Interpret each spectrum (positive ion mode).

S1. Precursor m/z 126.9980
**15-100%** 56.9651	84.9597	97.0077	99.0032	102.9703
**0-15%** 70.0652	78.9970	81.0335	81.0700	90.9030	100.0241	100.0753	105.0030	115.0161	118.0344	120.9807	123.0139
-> Losses from the precursor: CO to 99.0032. The spectrum may be mixed. RT = 122 s Energy setting: 40.

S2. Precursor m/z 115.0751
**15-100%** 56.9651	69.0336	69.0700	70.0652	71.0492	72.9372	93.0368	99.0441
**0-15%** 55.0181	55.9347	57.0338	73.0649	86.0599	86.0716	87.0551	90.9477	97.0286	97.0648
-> Losses from the precursor: CH2O2 to 69.0700. The spectrum may be mixed. RT = 135 s Energy setting: 40.

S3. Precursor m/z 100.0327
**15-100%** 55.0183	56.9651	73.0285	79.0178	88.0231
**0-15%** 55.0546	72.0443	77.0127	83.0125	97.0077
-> Unassigned. The spectrum may be mixed. RT = 135 s Energy setting: 40.

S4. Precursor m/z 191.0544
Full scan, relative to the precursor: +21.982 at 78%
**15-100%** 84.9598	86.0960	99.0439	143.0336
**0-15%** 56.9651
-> Unknown. RT = 152 s Energy setting: 40.

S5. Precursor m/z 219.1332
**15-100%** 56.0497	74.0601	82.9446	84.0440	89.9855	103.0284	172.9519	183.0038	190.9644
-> Ion formula probably C9H19N2O4+. Much of the strong signal is not assigned to this ion. The spectrum may be mixed. RT = 165 s Energy setting: 40.

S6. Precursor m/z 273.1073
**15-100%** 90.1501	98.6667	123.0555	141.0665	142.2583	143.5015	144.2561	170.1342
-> Composition C11H17N2O6+; not identified further. RT = 166 s Energy setting: 40.
Peak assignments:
- 123.0555 = C6H7N2O+
- 141.0665 = C6H9N2O2+
Chance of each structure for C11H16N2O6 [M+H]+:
- CCc1cn(C2OC(CO)C(O)C2O)c(=O)[nH]c1=O, p=0.12
- COc1nc(=O)c(C)cn1C1OC(CO)C(O)C1O, p=0.05
- Cc1c(C)n(C2OC(CO)C(O)C2O)c(=O)[nH]c1=O, p=0.05
- not listed, p=0.78

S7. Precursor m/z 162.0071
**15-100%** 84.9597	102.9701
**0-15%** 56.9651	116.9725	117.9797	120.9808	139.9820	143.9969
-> Likely inorganic or metal-containing ion. The spectrum may be mixed. RT = 167 s Energy setting: 40.

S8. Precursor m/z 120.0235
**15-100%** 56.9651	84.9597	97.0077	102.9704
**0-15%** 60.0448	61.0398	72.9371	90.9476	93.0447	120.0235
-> Likely inorganic or metal-containing ion. RT = 174 s Energy setting: 40.

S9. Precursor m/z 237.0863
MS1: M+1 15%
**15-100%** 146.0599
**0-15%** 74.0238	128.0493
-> [M+H]+ of C11H12N2O4; a weak lead is 3-(3-hydroxy-2-oxo-2,3-dihydro-1H-indol-3-yl)-alanine, NC(CC1(O)C(=O)Nc2ccccc21)C(=O)O or something close to it. RT = 185 s Energy setting: 40.
Peak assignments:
- 74.0238 = C2H4NO2+
- 128.0493 = C9H6N+
- 146.0599 = C9H8NO+ (C2H5NO3 lost)
Chance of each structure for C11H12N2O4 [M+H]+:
- 3-(3-hydroxy-2-oxo-2,3-dihydro-1H-indol-3-yl)-alanine, NC(CC1(O)C(=O)Nc2ccccc21)C(=O)O, p=0.23
- not listed, p=0.77

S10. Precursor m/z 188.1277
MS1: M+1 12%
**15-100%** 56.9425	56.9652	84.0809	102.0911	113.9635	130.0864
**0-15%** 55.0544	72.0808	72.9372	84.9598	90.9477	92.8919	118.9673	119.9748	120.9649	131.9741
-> Ion formula probably C9H18NO3+. The call may need more than this one scan. RT = 186 s Energy setting: 40.
Peak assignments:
- 55.0544 = C4H7+
- 72.0808 = C4H10N+
- 84.0809 = C5H10N+
- 102.0911 = C5H12NO+ (C4H6O2 lost)
- 130.0864 = C6H12NO2+ (C3H6O lost)
Chance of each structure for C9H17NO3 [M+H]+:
- CCC(NC(C)CC(C)=O)C(=O)O (in silico), p=0.15
- CC(=O)CC(C)NC(C)(C)C(=O)O, p=0.09
- not listed, p=0.76

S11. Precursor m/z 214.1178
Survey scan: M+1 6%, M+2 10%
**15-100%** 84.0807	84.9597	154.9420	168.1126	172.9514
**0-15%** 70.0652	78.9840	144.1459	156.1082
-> Ion C9H16N3O3+, likely [M+H]+ of C9H15N3O3; structure open. Class: Carboxylic acids and derivatives. A better scan would help confirm this. RT = 197 s Energy setting: 40.
Peak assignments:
- 70.0652 = C4H8N+
- 84.0807 = C5H10N+
- 168.1126 = C8H14N3O+ (CH2O2 lost)

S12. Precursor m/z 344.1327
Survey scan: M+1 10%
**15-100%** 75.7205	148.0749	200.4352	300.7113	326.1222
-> Composition C15H22NO8+; not identified further. A better scan would help confirm this. RT = 200 s Energy setting: 40.
Peak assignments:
- 148.0749 = C9H10NO+
- 326.1222 = C15H20NO7+ (H2O lost)
Chance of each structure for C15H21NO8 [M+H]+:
- N-(1-deoxy-fructopyranos-1-yl)-tyrosine betaine, O=C(O)C(Cc1ccc(O)cc1)NCC1(O)OCC(O)C(O)C1O, p=0.28
- N-Fructosyl tyrosine, O=C(O)C(Cc1ccc(O)cc1)NCC1(O)OC(CO)C(O)C1O, p=0.13
- O=C(O)C(Cc1ccc(O)cc1)NCC(=O)C(O)C(O)C(O)CO, p=0.03
- not listed, p=0.56

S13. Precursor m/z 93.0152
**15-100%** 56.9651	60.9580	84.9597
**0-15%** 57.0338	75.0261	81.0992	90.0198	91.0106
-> Likely inorganic or metal-containing ion. The spectrum may be mixed. RT = 204 s Energy setting: 40.

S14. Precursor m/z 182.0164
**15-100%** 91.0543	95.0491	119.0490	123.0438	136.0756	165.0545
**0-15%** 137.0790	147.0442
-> Not annotated. The spectrum may be mixed. RT = 205 s Energy setting: 40.

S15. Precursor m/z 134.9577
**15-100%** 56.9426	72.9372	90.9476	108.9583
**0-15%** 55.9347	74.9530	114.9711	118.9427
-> Likely inorganic or metal-containing ion. The spectrum may be mixed. RT = 216 s Energy setting: 40.

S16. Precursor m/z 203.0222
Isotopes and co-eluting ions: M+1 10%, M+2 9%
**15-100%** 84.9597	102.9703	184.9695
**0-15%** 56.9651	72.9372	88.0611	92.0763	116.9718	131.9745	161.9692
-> Reads as calcium adduct ion (CaC6H11O5+). RT = 245 s Energy setting: 40.

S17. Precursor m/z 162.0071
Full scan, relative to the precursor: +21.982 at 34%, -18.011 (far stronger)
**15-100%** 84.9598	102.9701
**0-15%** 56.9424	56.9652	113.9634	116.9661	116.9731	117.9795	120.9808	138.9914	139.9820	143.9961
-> Likely inorganic or metal-containing ion. RT = 288 s Energy setting: 40.

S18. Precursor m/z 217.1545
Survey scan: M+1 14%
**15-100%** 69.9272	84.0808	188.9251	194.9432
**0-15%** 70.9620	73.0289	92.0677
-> Unknown. RT = 316 s Energy setting: 40.

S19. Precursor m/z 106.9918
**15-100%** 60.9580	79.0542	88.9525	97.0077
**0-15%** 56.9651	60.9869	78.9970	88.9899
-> Reads as aluminium adduct ion (AlCH4O4+). A better scan would help confirm this. The spectrum may be mixed. RT = 317 s Energy setting: 40.

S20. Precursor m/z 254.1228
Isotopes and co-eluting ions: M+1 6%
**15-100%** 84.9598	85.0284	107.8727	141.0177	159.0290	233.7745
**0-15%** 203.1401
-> Ion formula probably C9H20NO7+. RT = 322 s Energy setting: 40.
Peak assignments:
- 85.0284 = C4H5O2+
- 141.0177 = C6H5O4+
- 159.0290 = C6H7O5+ (C3H13NO2 lost)
Chance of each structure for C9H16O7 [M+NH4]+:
- 3,4,5-trihydroxy-6-propan-2-yloxyoxane-2-carboxylic acid, CC(C)OC1OC(C(=O)O)C(O)C(O)C1O (in silico), p=0.08
- 3,4,6-trihydroxy-5-propan-2-yloxyoxane-2-carboxylic acid, CC(C)OC1C(O)OC(C(=O)O)C(O)C1O, p=0.06
- not listed, p=0.86

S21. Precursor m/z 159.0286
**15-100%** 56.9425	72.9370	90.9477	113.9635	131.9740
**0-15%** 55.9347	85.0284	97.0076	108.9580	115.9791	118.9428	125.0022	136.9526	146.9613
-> Likely inorganic or metal-containing ion. The spectrum may be mixed. RT = 324 s Energy setting: 40.

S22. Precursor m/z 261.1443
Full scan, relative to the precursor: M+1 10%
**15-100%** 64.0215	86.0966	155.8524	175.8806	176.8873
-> Formula candidates: C12H25N2S2+ (51% of fragment height). RT = 329 s Energy setting: 40.

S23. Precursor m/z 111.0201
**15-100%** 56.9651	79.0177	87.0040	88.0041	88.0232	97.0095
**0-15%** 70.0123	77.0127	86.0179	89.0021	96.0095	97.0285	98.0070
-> Unassigned. The spectrum may be mixed. RT = 357 s Energy setting: 40.

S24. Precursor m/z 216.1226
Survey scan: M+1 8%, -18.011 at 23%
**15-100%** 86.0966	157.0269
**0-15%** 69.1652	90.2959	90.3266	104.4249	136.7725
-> Ion C10H18NO4+, likely [M+H]+ of C10H17NO4; structure open. Class: Carboxylic acids and derivatives. A better scan would help confirm this. RT = 387 s Energy setting: 40.
Peak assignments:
- 86.0966 = C5H12N+
Chance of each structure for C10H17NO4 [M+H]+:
- 4-methyl-2-(4-oxobutanoylamino)pentanoic acid, CC(C)CC(NC(=O)CCC=O)C(=O)O, p=0.23
- CCC(C)C(NC(=O)CCC=O)C(=O)O (in silico), p=0.10
- not listed, p=0.67

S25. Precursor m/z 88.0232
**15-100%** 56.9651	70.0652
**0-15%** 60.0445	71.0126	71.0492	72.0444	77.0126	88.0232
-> Unassigned. The spectrum may be mixed. RT = 441 s Energy setting: 40.

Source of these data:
Organism: Canis lupus familiaris
Instrument: Thermo Q Exactive Orbitrap
Run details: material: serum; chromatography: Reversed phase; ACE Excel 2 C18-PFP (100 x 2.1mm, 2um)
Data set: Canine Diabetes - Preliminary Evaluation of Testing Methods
